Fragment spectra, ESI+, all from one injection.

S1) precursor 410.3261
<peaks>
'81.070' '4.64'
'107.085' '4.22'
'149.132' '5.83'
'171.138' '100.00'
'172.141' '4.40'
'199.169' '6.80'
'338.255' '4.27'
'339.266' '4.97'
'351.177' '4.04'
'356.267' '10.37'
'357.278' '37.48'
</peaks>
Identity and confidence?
[M+NH4]+ of C24H40O4; probably ChenoDeoxyCholic acid, CC(CCC(=O)O)C1CCC2C3C(O)CC4CC(O)CCC4(C)C3CCC12C or a near isomer. Estimated probability 0.77. Retention time: 340 s.
Fragment ions: 357.278 = C24H37O2+ | 199.169 = C12H23O2+ | 171.138 = C10H19O2+ | 149.132 = C11H17+ | 107.085 = C8H11+ | 81.070 = C6H9+

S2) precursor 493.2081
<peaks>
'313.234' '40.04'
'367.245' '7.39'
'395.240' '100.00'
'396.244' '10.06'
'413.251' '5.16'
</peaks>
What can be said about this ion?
Tentative composition C20H38NaO10S+. Estimated probability 0.51. Retention time: 310 s.
Fragment ions: 413.251 = C20H38NaO7+ | 395.240 = C20H36NaO6+ | 367.245 = C19H36NaO5+ | 313.234 = C16H34NaO4+

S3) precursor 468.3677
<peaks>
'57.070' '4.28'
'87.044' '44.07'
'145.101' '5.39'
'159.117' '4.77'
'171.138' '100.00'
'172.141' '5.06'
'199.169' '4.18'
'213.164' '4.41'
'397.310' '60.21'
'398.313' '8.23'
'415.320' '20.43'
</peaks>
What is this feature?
[M+NH4]+ of C27H46O5; probably trihydroxycholestanoic acid, CC(CCCC(C)C1CCC2C3C(O)CC4CC(O)CCC4(C)C3CC(O)C12C)C(=O)O or a near isomer. Likely class: Steroids and steroid derivatives. Estimated probability 0.78. Retention time: 345 s.
Fragment ions: 415.320 = C27H43O3+ | 397.310 = C27H41O2+ | 213.164 = C16H21+ | 199.169 = C12H23O2+ | 171.138 = C10H19O2+ | 159.117 = C12H15+ | 145.101 = C11H13+ | 87.044 = C4H7O2+ | 57.070 = C4H9+
Possible structures for C27H46O5 [M+NH4]+ (probability): trihydroxycholestanoic acid, CC(CCCC(C)C1CCC2C3C(O)CC4CC(O)CCC4(C)C3CC(O)C12C)C(=O)O, p=11% | CCCC1C(O)C2C(CC(O)C3(C)C(C(C)CCC(=O)O)CCC23)C2(C)CCC(O)CC12, p=4% | CCC1C(O)C2C(CC(O)C3(C)C(C(C)CC(C)C(=O)O)CCC23)C2(C)CCC(O)CC12, p=3% | none of these, p=82%

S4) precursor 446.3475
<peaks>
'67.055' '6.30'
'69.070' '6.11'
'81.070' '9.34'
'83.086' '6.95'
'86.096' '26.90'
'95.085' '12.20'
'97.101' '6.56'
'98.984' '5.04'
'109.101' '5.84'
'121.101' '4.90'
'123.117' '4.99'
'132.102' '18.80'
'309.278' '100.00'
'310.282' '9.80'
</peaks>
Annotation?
Tentative composition C24H48NO6+. Estimated probability 0.75. Retention time: 483 s.
Fragment ions: 309.278 = C20H37O2+ | 132.102 = C6H14NO2+ | 123.117 = C9H15+ | 121.101 = C9H13+ | 109.101 = C8H13+ | 97.101 = C7H13+ | 95.085 = C7H11+ | 86.096 = C5H12N+ | 83.086 = C6H11+ | 81.070 = C6H9+ | 69.070 = C5H9+ | 67.055 = C5H7+
Possible structures for C24H44O6 [M+NH4]+ (probability): Stearolac, CCCCCCCCCCCCCCCCCC(=O)OC(C)C(=O)OC(C)C(=O)O, p=25% | none of these, p=75%

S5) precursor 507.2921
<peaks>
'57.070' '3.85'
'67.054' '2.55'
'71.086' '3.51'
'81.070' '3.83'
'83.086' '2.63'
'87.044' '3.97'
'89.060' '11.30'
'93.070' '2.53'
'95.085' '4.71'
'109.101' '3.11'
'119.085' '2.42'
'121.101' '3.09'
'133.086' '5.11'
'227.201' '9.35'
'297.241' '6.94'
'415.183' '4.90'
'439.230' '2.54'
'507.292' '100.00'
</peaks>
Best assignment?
Tentative composition C26H44NaO8+. A better scan would help confirm this. Estimated probability 0.73. Retention time: 373 s.
Fragment ions: 507.292 = C26H44NaO8+ precursor | 439.230 = C21H36NaO8+ | 297.241 = C18H33O3+ | 227.201 = C14H27O2+ | 121.101 = C9H13+ | 119.085 = C9H11+ | 109.101 = C8H13+ | 95.085 = C7H11+ | 93.070 = C7H9+ | 89.060 = C4H9O2+ | 87.044 = C4H7O2+ | 83.086 = C6H11+ | 81.070 = C6H9+ | 71.086 = C5H11+ | 67.054 = C5H7+ | 57.070 = C4H9+

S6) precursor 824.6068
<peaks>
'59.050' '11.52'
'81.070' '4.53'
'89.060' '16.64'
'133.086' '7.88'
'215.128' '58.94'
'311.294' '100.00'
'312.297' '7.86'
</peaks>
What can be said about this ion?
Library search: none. Formula: undetermined. Fragments with one fitting formula: 89.060 C4H9O2+, 59.050 C3H7O+. Retention time: 532 s.

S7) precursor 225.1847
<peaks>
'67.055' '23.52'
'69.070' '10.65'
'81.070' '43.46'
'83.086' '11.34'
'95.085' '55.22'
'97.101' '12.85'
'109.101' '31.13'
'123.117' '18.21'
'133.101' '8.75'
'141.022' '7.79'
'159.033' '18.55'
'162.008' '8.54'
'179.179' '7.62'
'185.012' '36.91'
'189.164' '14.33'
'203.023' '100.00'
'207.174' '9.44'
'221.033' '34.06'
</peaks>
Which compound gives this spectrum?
The ion is C14H25O2+. Estimated probability 0.99. Retention time: 350 s.
Fragment ions: 207.174 = C14H23O+ | 189.164 = C14H21+ | 179.179 = C13H23+ | 123.117 = C9H15+ | 109.101 = C8H13+ | 97.101 = C7H13+ | 95.085 = C7H11+ | 83.086 = C6H11+ | 81.070 = C6H9+ | 69.070 = C5H9+ | 67.055 = C5H7+

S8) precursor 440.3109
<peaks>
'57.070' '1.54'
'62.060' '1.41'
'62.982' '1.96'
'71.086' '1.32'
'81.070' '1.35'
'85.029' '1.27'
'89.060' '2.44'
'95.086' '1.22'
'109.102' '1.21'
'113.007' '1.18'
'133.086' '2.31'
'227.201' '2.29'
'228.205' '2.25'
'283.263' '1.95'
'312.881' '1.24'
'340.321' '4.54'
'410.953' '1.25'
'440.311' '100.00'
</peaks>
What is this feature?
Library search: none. Tentative formulas, best first: C23H42N3O5+ (63% of fragment height). Fragments with one fitting formula: 95.086 C7H11+, 89.060 C4H9O2+, 85.029 C4H5O2+, 81.070 C6H9+, 71.086 C5H11+, 62.060 C2H8NO+, 57.070 C4H9+. Retention time: 484 s.

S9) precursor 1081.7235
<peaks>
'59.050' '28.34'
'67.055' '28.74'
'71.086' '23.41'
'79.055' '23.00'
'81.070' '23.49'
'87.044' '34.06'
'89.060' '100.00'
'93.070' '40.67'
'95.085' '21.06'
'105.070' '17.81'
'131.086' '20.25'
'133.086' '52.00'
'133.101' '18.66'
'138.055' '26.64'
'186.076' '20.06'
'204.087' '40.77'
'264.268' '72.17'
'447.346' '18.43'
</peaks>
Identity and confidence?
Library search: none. Formula: undetermined. Fragments with one fitting formula: 138.055 C7H8NO2+, 131.086 C10H11+, 105.070 C8H9+, 95.085 C7H11+, 93.070 C7H9+, 89.060 C4H9O2+, 87.044 C4H7O2+, 81.070 C6H9+, 79.055 C6H7+, 71.086 C5H11+, 67.055 C5H7+, 59.050 C3H7O+. Retention time: 518 s.

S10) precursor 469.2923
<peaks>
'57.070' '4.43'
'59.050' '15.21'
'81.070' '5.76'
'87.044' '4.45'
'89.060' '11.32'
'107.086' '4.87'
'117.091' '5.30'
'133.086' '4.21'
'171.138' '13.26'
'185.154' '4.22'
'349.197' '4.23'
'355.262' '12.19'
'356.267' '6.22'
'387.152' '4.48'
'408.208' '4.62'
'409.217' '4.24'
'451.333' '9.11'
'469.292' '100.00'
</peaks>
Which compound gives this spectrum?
Tentative composition C27H42NaO5+. Estimated probability 0.57. Retention time: 330 s.
Fragment ions: 469.292 = C27H42NaO5+ precursor | 355.262 = C24H35O2+ | 349.197 = C18H30NaO5+ | 185.154 = C11H21O2+ | 171.138 = C10H19O2+ | 117.091 = C6H13O2+ | 107.086 = C8H11+ | 87.044 = C4H7O2+ | 81.070 = C6H9+ | 59.050 = C3H7O+ | 57.070 = C4H9+

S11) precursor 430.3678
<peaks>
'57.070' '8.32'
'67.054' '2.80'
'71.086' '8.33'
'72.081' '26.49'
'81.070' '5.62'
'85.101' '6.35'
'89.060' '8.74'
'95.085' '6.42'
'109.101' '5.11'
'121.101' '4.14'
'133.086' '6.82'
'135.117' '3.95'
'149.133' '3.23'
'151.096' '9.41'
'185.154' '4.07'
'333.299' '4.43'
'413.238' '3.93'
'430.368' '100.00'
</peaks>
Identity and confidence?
Tentative composition C28H48NO2+. Likely class: Steroids and steroid derivatives. Estimated probability 0.78. Retention time: 335 s.
Fragment ions: 430.368 = C28H48NO2+ precursor | 185.154 = C11H21O2+ | 149.133 = C11H17+ | 135.117 = C10H15+ | 121.101 = C9H13+ | 109.101 = C8H13+ | 95.085 = C7H11+ | 85.101 = C6H13+ | 81.070 = C6H9+ | 72.081 = C4H10N+ | 71.086 = C5H11+ | 67.054 = C5H7+ | 57.070 = C4H9+

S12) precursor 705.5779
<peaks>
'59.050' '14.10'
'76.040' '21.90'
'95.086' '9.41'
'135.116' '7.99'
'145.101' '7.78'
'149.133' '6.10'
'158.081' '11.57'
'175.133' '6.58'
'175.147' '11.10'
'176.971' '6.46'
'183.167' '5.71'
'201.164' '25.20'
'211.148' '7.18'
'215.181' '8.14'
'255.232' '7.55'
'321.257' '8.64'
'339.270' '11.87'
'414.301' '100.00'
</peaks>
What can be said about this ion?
Ion C42H77N2O6+, likely [M+NH4]+ of C42H73NO6; structure open. Retention time: 568 s.

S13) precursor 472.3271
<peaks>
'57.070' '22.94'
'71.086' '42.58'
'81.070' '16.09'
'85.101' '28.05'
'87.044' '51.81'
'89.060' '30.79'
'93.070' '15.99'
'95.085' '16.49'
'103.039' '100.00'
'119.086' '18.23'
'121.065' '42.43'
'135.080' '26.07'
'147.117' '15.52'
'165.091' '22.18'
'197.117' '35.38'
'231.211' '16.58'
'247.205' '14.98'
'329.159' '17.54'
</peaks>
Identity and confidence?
Tentatively CCCCCCCCCc1ccc(OCCOCCOCCOCCOCC(=O)O)cc1 or a related isomer (C25H42O7, [M+NH4]+). Estimated probability 0.52. Retention time: 405 s.
Fragment ions: 329.159 = C16H25O7+ | 247.205 = C17H27O+ | 231.211 = C17H27+ | 197.117 = C11H17O3+ | 165.091 = C10H13O2+ | 147.117 = C11H15+ | 135.080 = C9H11O+ | 121.065 = C8H9O+ | 119.086 = C9H11+ | 103.039 = C4H7O3+ | 95.085 = C7H11+ | 93.070 = C7H9+ | 87.044 = C4H7O2+ | 85.101 = C6H13+ | 81.070 = C6H9+ | 71.086 = C5H11+ | 57.070 = C4H9+
Possible structures for C25H42O7 [M+NH4]+ (probability): CCCCCCCCCc1ccc(OCCOCCOCCOCCOCC(=O)O)cc1, p=21% | CCC(C)CCC(CC)c1ccc(OCCOCCOCCOCCOCC(=O)O)cc1, p=9% | CCCCCCC(C)(C)c1ccc(OCCOCCOCCOCCOCC(=O)O)cc1 (in silico), p=5% | none of these, p=65%

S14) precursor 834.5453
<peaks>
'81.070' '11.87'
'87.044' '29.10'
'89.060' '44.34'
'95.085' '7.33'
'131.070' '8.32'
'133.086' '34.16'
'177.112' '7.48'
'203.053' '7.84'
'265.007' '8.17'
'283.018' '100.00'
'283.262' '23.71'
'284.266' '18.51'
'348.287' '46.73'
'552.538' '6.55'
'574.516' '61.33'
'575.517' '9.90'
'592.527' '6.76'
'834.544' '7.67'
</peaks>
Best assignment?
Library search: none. Formula: undetermined. Fragments with one fitting formula: 131.070 C6H11O3+, 95.085 C7H11+, 89.060 C4H9O2+, 87.044 C4H7O2+, 81.070 C6H9+. Retention time: 469 s.

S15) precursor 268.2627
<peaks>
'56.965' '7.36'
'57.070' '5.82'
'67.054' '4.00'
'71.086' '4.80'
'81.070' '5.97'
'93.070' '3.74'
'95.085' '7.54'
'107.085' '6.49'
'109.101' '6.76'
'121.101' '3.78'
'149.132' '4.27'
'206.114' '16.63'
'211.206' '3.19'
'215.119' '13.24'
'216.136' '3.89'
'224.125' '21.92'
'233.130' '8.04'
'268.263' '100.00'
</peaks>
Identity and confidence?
Tentative composition C17H34NO+. Possibly formed in the source. Retention time: 342 s.

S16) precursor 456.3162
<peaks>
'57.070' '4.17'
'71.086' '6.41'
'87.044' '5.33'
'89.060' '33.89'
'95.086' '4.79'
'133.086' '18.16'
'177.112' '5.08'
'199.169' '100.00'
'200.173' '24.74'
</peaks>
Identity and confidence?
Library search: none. Tentative formulas, best first: C21H46NO9+ (80% of fragment height). Fragments with one fitting formula: 89.060 C4H9O2+, 87.044 C4H7O2+, 71.086 C5H11+. Retention time: 354 s.

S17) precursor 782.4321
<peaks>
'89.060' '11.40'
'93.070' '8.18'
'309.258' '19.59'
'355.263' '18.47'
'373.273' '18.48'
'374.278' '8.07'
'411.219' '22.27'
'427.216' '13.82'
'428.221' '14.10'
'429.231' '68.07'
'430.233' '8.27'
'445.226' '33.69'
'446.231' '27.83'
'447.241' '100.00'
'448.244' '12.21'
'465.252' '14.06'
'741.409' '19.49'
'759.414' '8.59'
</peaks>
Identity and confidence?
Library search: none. Formula: undetermined. Fragments with one fitting formula: 93.070 C7H9+, 89.060 C4H9O2+. Retention time: 323 s.

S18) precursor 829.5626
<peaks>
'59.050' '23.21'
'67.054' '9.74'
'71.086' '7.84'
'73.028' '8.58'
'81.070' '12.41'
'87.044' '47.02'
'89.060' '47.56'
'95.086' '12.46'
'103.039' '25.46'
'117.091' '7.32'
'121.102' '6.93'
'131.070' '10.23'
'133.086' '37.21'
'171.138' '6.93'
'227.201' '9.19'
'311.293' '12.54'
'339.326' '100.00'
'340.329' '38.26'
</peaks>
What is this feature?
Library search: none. Formula: undetermined. Fragments with one fitting formula: 171.138 C10H19O2+, 121.102 C9H13+, 117.091 C6H13O2+, 103.039 C4H7O3+, 95.086 C7H11+, 89.060 C4H9O2+, 87.044 C4H7O2+, 81.070 C6H9+, 73.028 C3H5O2+, 71.086 C5H11+, 67.054 C5H7+, 59.050 C3H7O+. Retention time: 532 s.

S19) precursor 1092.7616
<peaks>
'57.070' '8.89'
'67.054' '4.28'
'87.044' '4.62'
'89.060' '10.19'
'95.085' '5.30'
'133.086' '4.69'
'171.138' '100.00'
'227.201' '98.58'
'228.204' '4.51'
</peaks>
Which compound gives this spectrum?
Tentative composition C54H110NO20+. Estimated probability 0.67. Retention time: 489 s.
Fragment ions: 227.201 = C14H27O2+ | 171.138 = C10H19O2+ | 95.085 = C7H11+ | 89.060 = C4H9O2+ | 87.044 = C4H7O2+ | 67.054 = C5H7+ | 57.070 = C4H9+
Possible structures for C54H106O20 [M+NH4]+ (probability): CCCCCCCCCCCC(=O)OCCOCCOCCOCCOCCOCCOCCOCCOCCOCCOCCOCCOCCOCCOCCOCCOCCOC(=O)CCCCCCC (in silico), p=14% | CCCCCCCCCCCC(=O)OCCOCCOCCOCCOCCOCCOCCOCCOCCOCCOCCOCCOCCOCCOCCOCCOCCOC(=O)C(CC)CCCC (in silico), p=3% | none of these, p=83%

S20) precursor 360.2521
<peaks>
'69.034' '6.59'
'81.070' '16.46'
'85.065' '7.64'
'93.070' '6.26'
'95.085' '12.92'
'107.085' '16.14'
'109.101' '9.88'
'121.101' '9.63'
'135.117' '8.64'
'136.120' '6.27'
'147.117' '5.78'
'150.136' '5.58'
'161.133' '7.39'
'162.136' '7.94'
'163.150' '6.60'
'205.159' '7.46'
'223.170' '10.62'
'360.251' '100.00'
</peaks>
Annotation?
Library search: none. Tentative formulas, best first: C22H34NO3+ (68% of fragment height). Fragments with one fitting formula: 161.133 C12H17+, 147.117 C11H15+, 135.117 C10H15+, 121.101 C9H13+, 109.101 C8H13+, 107.085 C8H11+, 95.085 C7H11+, 93.070 C7H9+, 85.065 C5H9O+, 81.070 C6H9+, 69.034 C4H5O+. Retention time: 336 s.

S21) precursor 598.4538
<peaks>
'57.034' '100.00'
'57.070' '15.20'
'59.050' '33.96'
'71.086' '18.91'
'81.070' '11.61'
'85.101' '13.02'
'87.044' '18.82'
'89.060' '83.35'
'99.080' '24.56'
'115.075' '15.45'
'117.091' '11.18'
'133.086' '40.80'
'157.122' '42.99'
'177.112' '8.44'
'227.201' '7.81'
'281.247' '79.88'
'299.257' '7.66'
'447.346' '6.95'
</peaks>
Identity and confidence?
Ion C30H64NO10+, likely [M+NH4]+ of C30H60O10; structure open. Estimated probability 0.81. Retention time: 369 s.
Fragment ions: 299.257 = C18H35O3+ | 281.247 = C18H33O2+ | 227.201 = C14H27O2+ | 177.112 = C8H17O4+ | 157.122 = C9H17O2+ | 117.091 = C6H13O2+ | 115.075 = C6H11O2+ | 99.080 = C6H11O+ | 89.060 = C4H9O2+ | 87.044 = C4H7O2+ | 85.101 = C6H13+ | 81.070 = C6H9+ | 71.086 = C5H11+ | 59.050 = C3H7O+ | 57.070 = C4H9+ | 57.034 = C3H5O+
Possible structures for C30H60O10 [M+NH4]+ (probability): C=CCOCC(C)OCC(C)OCC(C)OCC(C)OCC(C)OCC(C)OCC(C)OCC(C)OCC(C)O (in silico), p=7% | C=CCOC(C)COC(C)COC(C)COC(C)COC(C)COC(C)COC(C)COC(C)COC(C)CO (in silico), p=4% | none of these, p=89%

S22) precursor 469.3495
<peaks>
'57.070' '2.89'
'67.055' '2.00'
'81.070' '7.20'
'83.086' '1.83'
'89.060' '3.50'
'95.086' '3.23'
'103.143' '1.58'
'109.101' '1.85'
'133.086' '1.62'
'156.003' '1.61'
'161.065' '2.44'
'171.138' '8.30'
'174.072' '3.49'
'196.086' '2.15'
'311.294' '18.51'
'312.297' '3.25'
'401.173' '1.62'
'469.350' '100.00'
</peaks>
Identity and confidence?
Tentative composition C27H49O6+. Retention time: 500 s.
Fragment ions: 469.350 = C27H49O6+ precursor | 311.294 = C20H39O2+ | 171.138 = C10H19O2+ | 109.101 = C8H13+ | 95.086 = C7H11+ | 83.086 = C6H11+ | 81.070 = C6H9+ | 67.055 = C5H7+ | 57.070 = C4H9+

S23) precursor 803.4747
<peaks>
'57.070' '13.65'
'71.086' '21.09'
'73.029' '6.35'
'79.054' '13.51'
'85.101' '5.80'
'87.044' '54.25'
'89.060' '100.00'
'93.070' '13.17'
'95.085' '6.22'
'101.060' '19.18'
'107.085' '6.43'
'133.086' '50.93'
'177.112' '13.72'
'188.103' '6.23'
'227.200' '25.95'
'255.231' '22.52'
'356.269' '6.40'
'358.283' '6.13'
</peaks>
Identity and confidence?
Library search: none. Formula: undetermined. Fragments with one fitting formula: 107.085 C8H11+, 101.060 C5H9O2+, 95.085 C7H11+, 93.070 C7H9+, 89.060 C4H9O2+, 87.044 C4H7O2+, 85.101 C6H13+, 79.054 C6H7+, 73.029 C3H5O2+, 71.086 C5H11+, 57.070 C4H9+. Retention time: 433 s.

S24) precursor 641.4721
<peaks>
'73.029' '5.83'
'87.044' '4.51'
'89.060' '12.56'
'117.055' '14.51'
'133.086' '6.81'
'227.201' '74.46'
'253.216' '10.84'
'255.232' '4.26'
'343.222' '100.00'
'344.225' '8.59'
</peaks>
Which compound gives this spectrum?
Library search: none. Tentative formulas, best first: C35H65N2O8+ (97% of fragment height). If C35H65N2O8+: fragments: 343.222 C17H31N2O5+, 255.232 C16H31O2+, 253.216 C16H29O2+, 227.201 C14H27O2+, 117.055 C5H9O3+, 87.044 C4H7O2+, 73.029 C3H5O2+. Retention time: 420 s.

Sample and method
Sample origin: Homo sapiens
Mass spectrometer: Q Exactive
Study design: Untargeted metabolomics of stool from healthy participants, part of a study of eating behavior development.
Clinical group: healthy
Material: stool
Method: C18 RP-UHPLC, Q Exactive, positive mode
Extract: ethanol-water (9:1)
Title: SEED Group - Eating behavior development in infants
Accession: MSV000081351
